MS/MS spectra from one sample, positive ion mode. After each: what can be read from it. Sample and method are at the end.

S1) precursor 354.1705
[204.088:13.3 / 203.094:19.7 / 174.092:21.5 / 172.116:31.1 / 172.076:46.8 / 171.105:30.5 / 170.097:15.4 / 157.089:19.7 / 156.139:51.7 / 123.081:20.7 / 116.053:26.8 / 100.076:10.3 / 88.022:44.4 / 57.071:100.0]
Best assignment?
By mass alone: 123.081 C8H11O+, 100.076 C5H10NO+, 57.071 C4H9+. Eluted at 1862 s.

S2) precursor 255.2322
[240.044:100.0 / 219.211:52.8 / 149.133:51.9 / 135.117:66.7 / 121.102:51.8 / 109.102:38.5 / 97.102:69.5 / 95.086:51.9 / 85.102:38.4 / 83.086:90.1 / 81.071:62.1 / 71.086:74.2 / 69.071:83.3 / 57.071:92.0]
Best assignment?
Ion formula C16H31O2+; adduct and structure open. Likely class: Fatty Acyls. Estimated probability 1.00. Eluted at 1862 s.
Peak formulas, by exact mass: 57.071 C4H9+ loss of C12H22O2; 69.071 C5H9+ loss of C11H22O2; 71.086 C5H11+ loss of C11H20O2; 81.071 C6H9+ loss of C10H22O2; 83.086 C6H11+ loss of C10H20O2; 85.102 C6H13+ loss of C10H18O2; 95.086 C7H11+ loss of C9H20O2; 97.102 C7H13+ loss of C9H18O2; 109.102 C8H13+ loss of C8H18O2; 121.102 C9H13+ loss of C7H18O2; 135.117 C10H15+ loss of C6H16O2; 219.211 C16H27+ loss of 2 H2O

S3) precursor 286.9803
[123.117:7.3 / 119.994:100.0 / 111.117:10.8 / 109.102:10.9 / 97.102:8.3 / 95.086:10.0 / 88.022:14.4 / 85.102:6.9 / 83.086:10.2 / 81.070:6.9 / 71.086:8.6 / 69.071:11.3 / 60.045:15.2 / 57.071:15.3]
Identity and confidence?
By mass alone: 85.102 C6H13+, 83.086 C6H11+, 81.070 C6H9+, 71.086 C5H11+, 69.071 C5H9+, 60.045 C2H6NO+, 57.071 C4H9+. Eluted at 1855 s.

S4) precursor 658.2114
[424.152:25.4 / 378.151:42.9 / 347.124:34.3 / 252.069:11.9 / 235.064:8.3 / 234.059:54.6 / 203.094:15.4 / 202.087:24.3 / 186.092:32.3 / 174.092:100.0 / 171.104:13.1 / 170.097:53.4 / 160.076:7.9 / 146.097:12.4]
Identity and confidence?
By mass alone: 146.097 C10H12N+. Eluted at 1856 s.

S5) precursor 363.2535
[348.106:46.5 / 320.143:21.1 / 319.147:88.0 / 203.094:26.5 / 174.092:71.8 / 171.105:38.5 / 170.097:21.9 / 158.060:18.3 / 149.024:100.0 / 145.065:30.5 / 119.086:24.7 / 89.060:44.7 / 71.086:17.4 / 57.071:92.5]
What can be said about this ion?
Ion C22H35O4+, likely [M+H]+ of C22H34O4; structure open. Eluted at 1857 s.

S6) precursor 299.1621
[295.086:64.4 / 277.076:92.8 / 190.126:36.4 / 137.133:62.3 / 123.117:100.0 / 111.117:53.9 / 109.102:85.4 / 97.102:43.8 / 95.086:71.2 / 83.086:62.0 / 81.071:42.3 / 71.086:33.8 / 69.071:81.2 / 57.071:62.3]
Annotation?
Tentative composition C17H24NaO3+. Estimated probability 0.57. Eluted at 1860 s.
Peak formulas, by exact mass: 57.071 C4H9+; 69.071 C5H9+; 71.086 C5H11+; 81.071 C6H9+; 83.086 C6H11+; 95.086 C7H11+; 97.102 C7H13+; 109.102 C8H13+ loss of C9H11NaO3; 111.117 C8H15+ loss of C9H9NaO3; 123.117 C9H15+ loss of C8H9NaO3; 137.133 C10H17+ loss of C7H7NaO3

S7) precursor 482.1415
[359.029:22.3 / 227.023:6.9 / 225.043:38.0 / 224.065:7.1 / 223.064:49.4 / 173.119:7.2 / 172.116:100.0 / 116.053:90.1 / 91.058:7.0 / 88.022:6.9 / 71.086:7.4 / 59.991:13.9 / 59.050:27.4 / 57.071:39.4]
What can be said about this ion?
By mass alone: 71.086 C5H11+, 59.050 C3H7O+, 57.071 C4H9+. Eluted at 1857 s.

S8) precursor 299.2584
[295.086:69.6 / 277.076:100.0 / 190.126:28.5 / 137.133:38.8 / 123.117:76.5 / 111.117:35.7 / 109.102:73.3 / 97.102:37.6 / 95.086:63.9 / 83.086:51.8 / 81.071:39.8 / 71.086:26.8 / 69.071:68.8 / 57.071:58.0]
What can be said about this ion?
Ion C18H35O3+, likely [M+H]+ of C18H34O3; structure open. Estimated probability 0.93. Eluted at 1860 s.
Peak formulas, by exact mass: 57.071 C4H9+; 69.071 C5H9+; 71.086 C5H11+; 81.071 C6H9+; 83.086 C6H11+; 95.086 C7H11+; 97.102 C7H13+; 109.102 C8H13+ loss of C10H22O3; 111.117 C8H15+ loss of C10H20O3; 123.117 C9H15+ loss of C9H20O3; 137.133 C10H17+ loss of C8H18O3

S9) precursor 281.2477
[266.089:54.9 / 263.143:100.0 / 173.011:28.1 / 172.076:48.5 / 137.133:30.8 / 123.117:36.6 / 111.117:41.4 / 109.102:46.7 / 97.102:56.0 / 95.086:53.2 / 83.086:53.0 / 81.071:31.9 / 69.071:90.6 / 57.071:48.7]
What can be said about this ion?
Ion formula C18H33O2+; adduct and structure open. Estimated probability 1.00. Eluted at 1860 s.
Peak formulas, by exact mass: 57.071 C4H9+; 69.071 C5H9+; 81.071 C6H9+; 83.086 C6H11+ loss of C12H22O2; 95.086 C7H11+ loss of C11H22O2; 97.102 C7H13+ loss of C11H20O2; 109.102 C8H13+ loss of C10H20O2; 111.117 C8H15+ loss of C10H18O2; 123.117 C9H15+ loss of C9H18O2; 137.133 C10H17+ loss of C8H16O2

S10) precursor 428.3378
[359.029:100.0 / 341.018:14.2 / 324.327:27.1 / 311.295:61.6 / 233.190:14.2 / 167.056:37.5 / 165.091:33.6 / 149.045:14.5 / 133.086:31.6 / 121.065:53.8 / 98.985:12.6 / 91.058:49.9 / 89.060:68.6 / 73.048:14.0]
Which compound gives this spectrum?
Tentative composition C24H46NO5+. Estimated probability 0.58. Eluted at 1858 s.
Peak formulas, by exact mass: 121.065 C8H9O+; 149.045 C5H9O5+; 165.091 C10H13O2+; 311.295 C20H39O2+ loss of C4H7NO3; 324.327 C21H42NO+ loss of C3H4O4

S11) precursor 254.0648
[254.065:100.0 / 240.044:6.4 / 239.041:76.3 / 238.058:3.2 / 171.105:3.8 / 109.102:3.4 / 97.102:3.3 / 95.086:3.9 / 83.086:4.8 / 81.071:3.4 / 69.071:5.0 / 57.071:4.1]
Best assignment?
By mass alone: 95.086 C7H11+, 69.071 C5H9+, 57.071 C4H9+. Candidate ion formulas, none certain: C15H12NOS+ (56% of fragment height). Eluted at 1862 s.

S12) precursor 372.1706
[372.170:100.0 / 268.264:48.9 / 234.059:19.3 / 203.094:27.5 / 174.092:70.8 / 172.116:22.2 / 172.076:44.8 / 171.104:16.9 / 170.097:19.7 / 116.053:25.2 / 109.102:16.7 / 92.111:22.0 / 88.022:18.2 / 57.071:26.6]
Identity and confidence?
By mass alone: 109.102 C8H13+, 57.071 C4H9+. Eluted at 1861 s.

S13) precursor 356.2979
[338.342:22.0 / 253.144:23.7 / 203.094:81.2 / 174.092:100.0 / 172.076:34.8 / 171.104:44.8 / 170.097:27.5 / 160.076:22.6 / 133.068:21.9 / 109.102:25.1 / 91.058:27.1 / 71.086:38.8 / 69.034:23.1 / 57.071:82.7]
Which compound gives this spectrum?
By mass alone: 109.102 C8H13+, 71.086 C5H11+, 69.034 C4H5O+, 57.071 C4H9+. Eluted at 1854 s.

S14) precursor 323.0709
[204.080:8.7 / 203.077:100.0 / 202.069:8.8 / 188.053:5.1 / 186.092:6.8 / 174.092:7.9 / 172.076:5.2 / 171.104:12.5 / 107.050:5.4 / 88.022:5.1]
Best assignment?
By mass alone: 107.050 C7H7O+. Candidate ion formulas, none certain: C14H15N2O5S+ (89% of fragment height). Eluted at 1859 s.

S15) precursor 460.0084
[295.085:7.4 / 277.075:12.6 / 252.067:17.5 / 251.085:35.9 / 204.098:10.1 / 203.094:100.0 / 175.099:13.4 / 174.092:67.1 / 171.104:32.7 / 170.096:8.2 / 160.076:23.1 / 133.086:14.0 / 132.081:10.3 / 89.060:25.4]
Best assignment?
By mass alone: 132.081 C9H10N+, 89.060 C4H9O2+. Often a marker: 89.060 (polyethylene glycol unit); isomers are possible. Eluted at 1858 s.

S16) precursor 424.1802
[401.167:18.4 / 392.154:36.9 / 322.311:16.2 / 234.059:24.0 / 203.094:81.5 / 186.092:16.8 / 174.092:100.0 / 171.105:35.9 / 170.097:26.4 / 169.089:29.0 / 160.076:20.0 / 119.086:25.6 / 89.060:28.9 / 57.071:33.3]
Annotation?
By mass alone: 119.086 C9H11+, 89.060 C4H9O2+, 57.071 C4H9+. Often a marker: 89.060 (polyethylene glycol unit); isomers are possible. Candidate ion formulas, none certain: C21H30NO6S+ (88% of fragment height). Eluted at 1856 s.

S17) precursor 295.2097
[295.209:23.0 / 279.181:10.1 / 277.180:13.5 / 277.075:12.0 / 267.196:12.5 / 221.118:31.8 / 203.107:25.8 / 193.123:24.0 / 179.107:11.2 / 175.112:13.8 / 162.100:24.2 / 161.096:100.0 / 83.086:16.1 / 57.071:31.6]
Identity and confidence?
Ion C17H28NO3+, likely [M+NH4]+ of C17H24O3; structure open. The selected precursor is its M+1 isotope peak. Estimated probability 0.78. Eluted at 1857 s.

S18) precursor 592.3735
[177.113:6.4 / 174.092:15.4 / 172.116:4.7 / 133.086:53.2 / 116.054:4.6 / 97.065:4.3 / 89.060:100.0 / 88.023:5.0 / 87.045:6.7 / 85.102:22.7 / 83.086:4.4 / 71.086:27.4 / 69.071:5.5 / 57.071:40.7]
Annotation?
[M+NH4]+ of C26H54O11S; a weak lead is CCCCCCCCCCCCOCCOCCOCCOCCOCCOCCOCCOS(=O)(=O)O or something close to it. Likely class: Organic sulfuric acids and derivatives. Estimated probability 0.60. Eluted at 1855 s.
Candidates for C26H54O11S [M+NH4]+, with the chance of each: 60% CCCCCCCCCCCCOCCOCCOCCOCCOCCOCCOCCOS(=O)(=O)O; 40% other
Peak formulas, by exact mass: 57.071 C4H9+; 69.071 C5H9+; 71.086 C5H11+; 83.086 C6H11+; 85.102 C6H13+; 87.045 C4H7O2+; 89.060 C4H9O2+; 97.065 C6H9O+; 133.086 C6H13O3+; 172.116 C9H18NS+; 177.113 C8H17O4+

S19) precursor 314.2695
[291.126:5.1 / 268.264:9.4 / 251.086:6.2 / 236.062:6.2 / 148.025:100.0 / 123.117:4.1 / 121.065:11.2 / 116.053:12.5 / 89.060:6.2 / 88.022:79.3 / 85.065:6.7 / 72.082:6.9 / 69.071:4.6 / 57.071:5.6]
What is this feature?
Tentative composition C18H36NO3+. Some main peaks are unassigned, so the spectrum may be mixed. Eluted at 1855 s.

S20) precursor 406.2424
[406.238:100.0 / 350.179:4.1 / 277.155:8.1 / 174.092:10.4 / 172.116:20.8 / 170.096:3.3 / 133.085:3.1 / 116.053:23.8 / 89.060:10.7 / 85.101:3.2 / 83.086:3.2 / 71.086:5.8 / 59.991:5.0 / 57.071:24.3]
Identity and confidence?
By mass alone: 89.060 C4H9O2+, 85.101 C6H13+, 83.086 C6H11+, 71.086 C5H11+, 57.071 C4H9+. Often a marker: 89.060 (polyethylene glycol unit); isomers are possible. Eluted at 1858 s.

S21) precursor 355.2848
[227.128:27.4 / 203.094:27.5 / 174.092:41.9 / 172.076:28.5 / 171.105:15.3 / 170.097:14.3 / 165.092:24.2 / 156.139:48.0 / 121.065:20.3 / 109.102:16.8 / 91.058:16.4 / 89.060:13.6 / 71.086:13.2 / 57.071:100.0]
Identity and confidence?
Tentative composition C21H39O4+. Eluted at 1858 s.

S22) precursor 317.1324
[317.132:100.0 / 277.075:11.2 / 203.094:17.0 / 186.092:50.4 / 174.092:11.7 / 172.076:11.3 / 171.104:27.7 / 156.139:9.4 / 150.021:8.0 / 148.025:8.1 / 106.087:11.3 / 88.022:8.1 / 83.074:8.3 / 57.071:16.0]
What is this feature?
Ion C17H21N2O2S+, likely [M+H]+ of C17H20N2O2S; structure open. Estimated probability 0.71. Eluted at 1859 s.
Peak formulas, by exact mass: 57.071 C4H9+; 88.022 C3H6NS+; 106.087 C4H12NO2+; 172.076 C11H10NO+ loss of C6H11NOS; 186.092 C12H12NO+ loss of C5H9NOS; 203.094 C12H13NO2+•; 317.132 precursor

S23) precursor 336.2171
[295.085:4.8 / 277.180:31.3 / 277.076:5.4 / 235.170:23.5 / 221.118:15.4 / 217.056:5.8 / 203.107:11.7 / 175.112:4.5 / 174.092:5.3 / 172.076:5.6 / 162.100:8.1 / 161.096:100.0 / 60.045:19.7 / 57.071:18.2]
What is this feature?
Ion C19H30NO4+, likely [M+NH4]+ of C19H26O4; structure open. Estimated probability 0.83. Eluted at 1861 s.
Candidates for C19H26O4 [M+NH4]+, with the chance of each: 15% CC(=O)Oc1cc(C(C)CCC=C(C)C)c(OC(C)=O)cc1C; 12% CC(=O)Oc1cc(C)c(OC(C)=O)c2c1C(C)CCC2C(C)C (in silico); 3% CC(=O)Oc1c(C)cc2c(c1OC(C)=O)C(C)CCC2C(C)C (in silico); 70% other
Peak formulas, by exact mass: 57.071 C4H9+; 161.096 C11H13O+ loss of C8H17NO3; 172.076 C11H10NO+ loss of C8H20O3; 175.112 C12H15O+ loss of C7H15NO3; 203.107 C13H15O2+ loss of C6H15NO2; 221.118 C13H17O3+ loss of C6H13NO; 235.170 C15H23O2+ loss of C4H7NO2; 277.180 C17H25O3+ loss of C2H5NO

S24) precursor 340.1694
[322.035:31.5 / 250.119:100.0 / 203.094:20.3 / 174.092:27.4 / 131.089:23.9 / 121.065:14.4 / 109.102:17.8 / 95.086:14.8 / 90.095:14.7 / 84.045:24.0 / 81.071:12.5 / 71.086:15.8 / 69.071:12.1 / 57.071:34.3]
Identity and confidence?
Tentative composition C16H26N3O3S+. Estimated probability 0.59. Eluted at 1857 s.
Peak formulas, by exact mass: 57.071 C4H9+; 69.071 C5H9+; 71.086 C5H11+; 81.071 C6H9+; 84.045 C4H6NO+; 95.086 C7H11+; 109.102 C8H13+; 121.065 C8H9O+; 131.089 C7H15S+; 250.119 C12H16N3O3+ loss of C4H10S

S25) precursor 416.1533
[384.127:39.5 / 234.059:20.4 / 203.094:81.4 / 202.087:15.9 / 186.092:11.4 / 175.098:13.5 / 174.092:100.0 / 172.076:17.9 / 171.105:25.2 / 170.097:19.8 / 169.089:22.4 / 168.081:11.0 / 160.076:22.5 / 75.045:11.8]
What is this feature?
Ion C22H26NO5S+, likely [M+H]+ of C22H25NO5S; structure open. Likely class: Benzene and substituted derivatives. Estimated probability 0.71. Eluted at 1853 s.
Candidates for C22H25NO5S [M+H]+, with the chance of each: 38% CCCCOc1ccc(S(=O)(=O)n2cc(CCC=O)c3cc(OC)ccc32)cc1; 5% CCCCOc1ccc(S(=O)(=O)N2CC(C=CC=O)c3cc(OC)ccc32)cc1; 57% other
Peak formulas, by exact mass: 75.045 C3H7O2+; 160.076 C10H10NO+; 168.081 C12H10N+; 169.089 C12H11N+•; 172.076 C11H10NO+; 186.092 C12H12NO+; 202.087 C12H12NO2+; 203.094 C12H13NO2+•; 234.059 C12H12NO2S+ loss of C10H14O3; 384.127 C21H22NO4S+ loss of CH4O

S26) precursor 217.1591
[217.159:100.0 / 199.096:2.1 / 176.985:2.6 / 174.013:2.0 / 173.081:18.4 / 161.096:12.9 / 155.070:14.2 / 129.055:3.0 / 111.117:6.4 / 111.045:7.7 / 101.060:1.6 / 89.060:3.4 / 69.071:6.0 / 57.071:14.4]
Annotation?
Tentative composition C15H21O+. Eluted at 1861 s.

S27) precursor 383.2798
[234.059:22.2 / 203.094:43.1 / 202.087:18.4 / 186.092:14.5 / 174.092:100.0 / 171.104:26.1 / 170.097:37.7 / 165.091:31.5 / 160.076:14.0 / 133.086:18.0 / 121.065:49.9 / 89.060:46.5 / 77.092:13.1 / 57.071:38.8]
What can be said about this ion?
Tentative composition C22H39O5+. Some main peaks are unassigned, so the spectrum may be mixed. Eluted at 1854 s.

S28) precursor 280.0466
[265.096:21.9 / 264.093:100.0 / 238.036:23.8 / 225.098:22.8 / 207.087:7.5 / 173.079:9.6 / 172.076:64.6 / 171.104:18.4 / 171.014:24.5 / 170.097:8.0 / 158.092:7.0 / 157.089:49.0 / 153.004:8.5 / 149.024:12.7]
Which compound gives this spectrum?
Losses from the precursor: C2H2O to 238.036. Eluted at 1854 s.

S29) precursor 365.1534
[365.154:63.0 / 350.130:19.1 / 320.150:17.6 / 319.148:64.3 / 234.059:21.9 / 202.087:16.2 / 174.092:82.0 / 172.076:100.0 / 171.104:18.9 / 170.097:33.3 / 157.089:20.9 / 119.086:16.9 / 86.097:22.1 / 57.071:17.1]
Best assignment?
[M+H]+ of C18H24N2O4S; a weak lead is CC(C)CC(NS(=O)(=O)c1cccc2c(N(C)C)cccc12)C(=O)O or something close to it. Estimated probability 0.50. Eluted at 1854 s.
Candidates for C18H24N2O4S [M+H]+, with the chance of each: 5% CC(C)CC(NS(=O)(=O)c1cccc2c(N(C)C)cccc12)C(=O)O; 5% CCC(C)C(NS(=O)(=O)c1cccc2c(N(C)C)cccc12)C(=O)O; 90% other
Peak formulas, by exact mass: 57.071 C4H9+; 86.097 C5H12N+; 119.086 C9H11+; 157.089 C11H11N+•; 172.076 C11H10NO+ loss of C7H15NO3S; 202.087 C12H12NO2+ loss of C6H13NO2S; 234.059 C12H12NO2S+ loss of C6H13NO2; 350.130 C17H22N2O4S+•; 365.154 precursor

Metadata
Source given for the study: environmental samples
Sample metadata: method: amino acid targeted analysis; material: fracking fluid
Dataset: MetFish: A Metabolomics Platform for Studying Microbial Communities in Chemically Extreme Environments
